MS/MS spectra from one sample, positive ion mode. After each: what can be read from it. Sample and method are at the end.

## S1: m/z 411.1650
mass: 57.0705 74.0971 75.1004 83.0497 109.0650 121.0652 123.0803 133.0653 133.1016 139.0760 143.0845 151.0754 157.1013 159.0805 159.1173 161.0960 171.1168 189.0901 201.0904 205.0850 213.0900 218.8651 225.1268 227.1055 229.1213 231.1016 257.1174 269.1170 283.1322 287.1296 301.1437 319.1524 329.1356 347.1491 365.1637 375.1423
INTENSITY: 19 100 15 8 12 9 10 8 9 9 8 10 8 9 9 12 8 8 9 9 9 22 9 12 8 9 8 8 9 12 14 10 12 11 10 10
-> The ion is C20H27O9+. This scan alone may not settle the call. Much of the strong signal is not assigned to this ion. Retention time: 283 s.

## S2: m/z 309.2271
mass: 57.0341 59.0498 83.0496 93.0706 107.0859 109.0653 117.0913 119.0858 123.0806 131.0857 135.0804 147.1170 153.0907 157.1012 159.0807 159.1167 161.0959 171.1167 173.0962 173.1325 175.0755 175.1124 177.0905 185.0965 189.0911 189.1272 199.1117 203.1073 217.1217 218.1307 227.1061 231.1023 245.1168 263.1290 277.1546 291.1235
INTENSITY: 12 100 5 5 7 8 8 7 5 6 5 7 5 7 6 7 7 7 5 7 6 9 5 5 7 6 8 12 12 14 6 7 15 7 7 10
annotation: [C3H5O+] [C3H7O+] [C5H7O+] [C7H9+] [C8H11+] [C7H9O+] [C6H13O2+ loss of C9H20O4] [C9H11+ loss of C6H22O6] [C8H11O+ loss of C7H22O5] [C10H11+ loss of C5H22O6] [C9H11O+ loss of C6H22O5] [C11H15+ loss of C4H18O6] [C9H13O2+ loss of C6H20O4] [C12H13+ loss of C3H20O6] - [C12H15+ loss of C3H18O6] [C11H13O+ loss of C4H20O5] - - - - - - - - - - - - - - - - - - -
-> Tentatively PPG (5), CC(O)COC(C)COC(C)COC(C)COC(C)CO or a related isomer (C15H32O6, [M+H]+). Retention time: 283 s.
Possible structures for C15H32O6 [M+H]+ (probability): PPG (5), CC(O)COC(C)COC(C)COC(C)COC(C)CO, p=0.43 | CC(O)COC(C)COCC(C)OCC(C)OCC(C)O, p=0.14 | 2-[2-(2-hydroxypropoxy)propoxy]-7-methyloctane-1,5,7-triol, CC(O)COC(C)COC(CO)CCC(O)CC(C)(C)O, p=0.04 | other, p=0.39

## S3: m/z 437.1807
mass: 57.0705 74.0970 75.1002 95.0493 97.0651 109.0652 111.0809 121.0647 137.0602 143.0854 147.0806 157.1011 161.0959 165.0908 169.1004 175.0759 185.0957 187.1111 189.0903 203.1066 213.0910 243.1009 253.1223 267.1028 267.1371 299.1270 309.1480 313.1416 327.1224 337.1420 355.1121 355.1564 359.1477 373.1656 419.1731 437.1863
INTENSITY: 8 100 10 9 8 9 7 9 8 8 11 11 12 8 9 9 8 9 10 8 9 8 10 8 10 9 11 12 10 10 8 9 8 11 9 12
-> Ion formula probably C22H29O9+. This scan alone may not settle the call. Retention time: 283 s.

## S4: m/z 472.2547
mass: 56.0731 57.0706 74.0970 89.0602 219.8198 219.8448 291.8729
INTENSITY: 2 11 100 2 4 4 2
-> Low-mass fragments fit 74.0970 C4H12N+, 57.0706 C4H9+. Ranked ion formulas (unconfirmed): C23H38NO9+ 0.54. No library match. Retention time: 285 s.

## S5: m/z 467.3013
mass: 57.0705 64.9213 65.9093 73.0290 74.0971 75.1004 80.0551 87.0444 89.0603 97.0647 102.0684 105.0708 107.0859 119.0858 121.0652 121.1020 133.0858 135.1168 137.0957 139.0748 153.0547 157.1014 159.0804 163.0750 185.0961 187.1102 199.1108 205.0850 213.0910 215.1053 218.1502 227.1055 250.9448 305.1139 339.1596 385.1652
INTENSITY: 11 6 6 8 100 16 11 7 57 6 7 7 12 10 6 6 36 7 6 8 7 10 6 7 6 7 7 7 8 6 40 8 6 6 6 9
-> Low-mass fragments fit 157.1014 C12H13+, 153.0547 C8H9O3+, 135.1168 C10H15+, 121.1020 C9H13+, 121.0652 C8H9O+, 119.0858 C9H11+, 107.0859 C8H11+, 105.0708 C8H9+, 97.0647 C6H9O+, 89.0603 C4H9O2+, 87.0444 C4H7O2+, 74.0971 C4H12N+, 73.0290 C3H5O2+, 57.0705 C4H9+. Possible markers: 89.0603 (polyethylene glycol unit). No confident formula. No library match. Retention time: 285 s.

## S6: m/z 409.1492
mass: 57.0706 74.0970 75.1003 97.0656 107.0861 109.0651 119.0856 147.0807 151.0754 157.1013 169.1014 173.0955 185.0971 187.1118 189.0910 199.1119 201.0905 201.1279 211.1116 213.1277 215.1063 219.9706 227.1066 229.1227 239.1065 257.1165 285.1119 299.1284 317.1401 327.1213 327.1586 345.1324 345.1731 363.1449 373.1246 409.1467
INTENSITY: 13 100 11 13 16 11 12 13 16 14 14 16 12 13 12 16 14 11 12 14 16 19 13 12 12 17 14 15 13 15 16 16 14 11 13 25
annotation: [C4H9+] - - [C6H9O+] [C8H11+] [C7H9O+] [C9H11+] [C10H11O+] [C9H11O2+] [C12H13+] [C13H13+] - [C13H13O+] [C13H15O+] [C12H13O2+] [C14H15O+] - [C14H17O+] [C15H15O+ loss of C5H10O8] [C15H17O+ loss of C5H8O8] - - [C15H15O2+ loss of C5H10O7] [C15H17O2+ loss of C5H8O7] [C16H15O2+ loss of C4H10O7] - - [C18H19O4+ loss of C2H6O5] [C18H21O5+ loss of C2H4O4] - - - - [C19H23O7+ loss of CH2O2] - [C20H25O9+ (precursor)]
-> Ion C20H25O9+, likely [M+H]+ of C20H24O9; structure open. Retention time: 286 s.
Possible structures for C20H24O9 [M+H]+ (probability): Eurycomanone, C=C1C(O)C2(O)OCC34C(CC5C(C)=CC(=O)C(O)C5(C)C23)OC(=O)C(O)C14O, p=0.20 | CC1=CC(=O)C(O)C2(C)C1CC1OC(=O)C(O)C3(O)C(C)C4(O)C(=O)OCC13C42, p=0.11 | CC1C(=O)OC2C(O)C34C5CC(C(C)(C)C)C36CC(=O)OC6OC4(C(=O)O5)C12O, p=0.07 | CC1C(=O)OC2CC34C5OC(=O)C3(OC3OC(=O)C(O)C34C(C(C)(C)C)C5O)C21, p=0.04 | other, p=0.58

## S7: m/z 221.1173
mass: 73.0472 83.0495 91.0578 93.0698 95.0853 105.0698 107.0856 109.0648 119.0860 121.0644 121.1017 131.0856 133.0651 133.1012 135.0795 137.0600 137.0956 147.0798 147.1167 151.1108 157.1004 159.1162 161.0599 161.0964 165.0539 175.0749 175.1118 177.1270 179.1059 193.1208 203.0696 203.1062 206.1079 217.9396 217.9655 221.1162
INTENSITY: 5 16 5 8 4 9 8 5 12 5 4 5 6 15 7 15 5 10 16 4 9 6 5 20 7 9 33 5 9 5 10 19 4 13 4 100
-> Precursor loses H2O to 203.1062, CH2O2 to 175.1118, C2H4O2 to 161.0964, C2H2O3 to 147.1167. Low-mass fragments fit 133.1012 C10H13+, 131.0856 C10H11+, 121.1017 C9H13+, 119.0860 C9H11+, 109.0648 C7H9O+, 107.0856 C8H11+, 105.0698 C8H9+, 95.0853 C7H11+, 93.0698 C7H9+, 83.0495 C5H7O+. No confident formula. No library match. Retention time: 289 s.

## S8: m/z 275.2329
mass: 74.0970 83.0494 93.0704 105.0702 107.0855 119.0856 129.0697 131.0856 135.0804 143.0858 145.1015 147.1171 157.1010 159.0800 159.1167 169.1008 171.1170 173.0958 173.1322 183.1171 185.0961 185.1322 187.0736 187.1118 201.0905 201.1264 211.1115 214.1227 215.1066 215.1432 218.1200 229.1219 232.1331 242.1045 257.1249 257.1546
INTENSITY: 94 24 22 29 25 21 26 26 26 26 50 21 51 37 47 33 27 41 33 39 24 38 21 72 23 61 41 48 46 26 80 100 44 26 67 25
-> Low-mass fragments fit 83.0494 C5H7O+, 74.0970 C4H12N+. No confident formula. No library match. Retention time: 290 s.

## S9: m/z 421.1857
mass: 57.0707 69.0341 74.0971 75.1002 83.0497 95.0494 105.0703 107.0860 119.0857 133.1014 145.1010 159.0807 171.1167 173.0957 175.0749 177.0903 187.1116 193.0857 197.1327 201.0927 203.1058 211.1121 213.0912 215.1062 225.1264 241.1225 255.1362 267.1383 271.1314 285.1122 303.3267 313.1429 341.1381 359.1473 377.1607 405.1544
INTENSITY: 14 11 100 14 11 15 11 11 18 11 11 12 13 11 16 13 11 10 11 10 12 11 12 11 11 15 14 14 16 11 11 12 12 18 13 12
annotation: [C4H9+] [C4H5O+] - - [C5H7O+] [C6H7O+] [C8H9+] [C8H11+] [C9H11+] [C10H13+] [C11H13+] [C11H11O+] [C13H15+] [C12H13O+] [C11H11O2+] - [C13H15O+] [C11H13O3+] [C15H17+] - - [C15H15O+] [C14H13O2+] - - [C16H17O2+ loss of C6H12O6] - [C18H19O2+ loss of C4H10O6] - [C17H17O4+ loss of C5H12O4] - - - - [C20H25O7+ loss of C2H4O] [C21H25O8+ loss of CH4]
-> Ion C22H29O8+, likely [M+H]+ of C22H28O8; structure open. Retention time: 290 s.
Possible structures for C22H28O8 [M+H]+ (probability): C=C(C)C(=O)OC1CC(C)C2(OC)CCC(C)(C=C3OC(=O)C(COC(C)=O)=C31)O2, p=0.18 | C=C1C(=O)OC2CC(C)C=CC(=O)C(C)(O)C(OC(C)=O)C(OC(=O)C(C)=CC)C12, p=0.12 | CC=C(C)C(=O)OC1CC(C)(O)C2CCC(C)(C=C3OC(=O)C(COC(C)=O)=C31)O2, p=0.05 | C=C1C(=O)OC2CC(C)C=CC(=O)C(C)(OC(C)=O)C(OC(=O)C(C)=CC)C(O)C12, p=0.04 | other, p=0.61

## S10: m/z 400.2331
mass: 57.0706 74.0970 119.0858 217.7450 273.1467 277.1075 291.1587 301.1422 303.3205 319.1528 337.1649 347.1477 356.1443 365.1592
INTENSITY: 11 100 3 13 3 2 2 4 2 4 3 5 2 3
annotation: [C4H9+] - - - - - - - - - - - - -
-> Ion formula probably C20H34NO7+. This scan alone may not settle the call. Retention time: 291 s.

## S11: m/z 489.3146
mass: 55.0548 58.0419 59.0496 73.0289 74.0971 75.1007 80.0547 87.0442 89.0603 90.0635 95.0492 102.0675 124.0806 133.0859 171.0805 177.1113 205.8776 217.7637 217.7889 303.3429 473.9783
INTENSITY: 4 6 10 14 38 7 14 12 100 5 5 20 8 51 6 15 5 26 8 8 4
annotation: [C4H7+] - [C3H7O+] [C3H5O2+] [C4H12N+] - - [C4H7O2+] [C4H9O2+] - [C6H7O+] - - [C6H13O3+] [C12H11O+] - - - - - -
-> Ion C22H46N2NaO8+, likely [2M+Na]+ of C11H23NO4; structure open. This ion alone may not settle the call. Retention time: 291 s.

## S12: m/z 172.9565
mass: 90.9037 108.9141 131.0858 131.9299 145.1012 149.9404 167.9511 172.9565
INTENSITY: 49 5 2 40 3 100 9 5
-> Likely inorganic or metal-containing ion. Retention time: 292 s.

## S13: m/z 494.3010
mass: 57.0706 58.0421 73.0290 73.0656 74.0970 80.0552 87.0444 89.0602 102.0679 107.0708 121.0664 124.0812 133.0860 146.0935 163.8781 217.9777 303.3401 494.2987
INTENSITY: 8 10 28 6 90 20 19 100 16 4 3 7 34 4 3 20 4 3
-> Low-mass fragments fit 133.0860 C6H13O3+, 89.0602 C4H9O2+, 87.0444 C4H7O2+, 74.0970 C4H12N+, 73.0656 C4H9O+, 73.0290 C3H5O2+, 57.0706 C4H9+. Possible markers: 133.0860 (polyethylene glycol unit), 89.0602 (polyethylene glycol unit). No confident formula. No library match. Retention time: 295 s.

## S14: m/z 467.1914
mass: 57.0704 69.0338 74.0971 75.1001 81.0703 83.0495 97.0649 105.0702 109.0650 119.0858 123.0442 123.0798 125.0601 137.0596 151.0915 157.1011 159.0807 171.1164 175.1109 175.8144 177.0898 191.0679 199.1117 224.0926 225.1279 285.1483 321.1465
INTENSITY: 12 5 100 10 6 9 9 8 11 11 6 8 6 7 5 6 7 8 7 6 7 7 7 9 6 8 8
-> Low-mass fragments fit 125.0601 C7H9O2+, 123.0442 C7H7O2+, 119.0858 C9H11+, 109.0650 C7H9O+, 105.0702 C8H9+, 97.0649 C6H9O+, 83.0495 C5H7O+, 81.0703 C6H9+, 74.0971 C4H12N+, 69.0338 C4H5O+, 57.0704 C4H9+. No confident formula. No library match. Retention time: 297 s.

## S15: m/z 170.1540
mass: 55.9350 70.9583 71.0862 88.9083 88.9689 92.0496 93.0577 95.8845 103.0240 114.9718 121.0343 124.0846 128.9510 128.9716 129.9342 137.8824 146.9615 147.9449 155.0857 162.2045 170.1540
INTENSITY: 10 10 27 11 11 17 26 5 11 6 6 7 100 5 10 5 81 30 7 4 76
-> Ion formula probably C10H20NO+. Possibly formed in the source. Retention time: 297 s.

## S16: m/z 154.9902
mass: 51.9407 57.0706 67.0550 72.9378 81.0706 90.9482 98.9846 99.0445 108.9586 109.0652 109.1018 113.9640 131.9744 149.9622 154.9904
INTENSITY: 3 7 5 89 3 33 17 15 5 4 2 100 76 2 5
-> Likely inorganic or metal-containing ion. Retention time: 298 s.

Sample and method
Source given for the study: environmental samples
MS platform: Q Exactive
Study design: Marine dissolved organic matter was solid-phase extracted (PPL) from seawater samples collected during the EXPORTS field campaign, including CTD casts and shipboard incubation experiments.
Method: LC-MS/MS positive mode, Q Exactive
Depth: 50m
Setting: shipboard incubation experiment
Material: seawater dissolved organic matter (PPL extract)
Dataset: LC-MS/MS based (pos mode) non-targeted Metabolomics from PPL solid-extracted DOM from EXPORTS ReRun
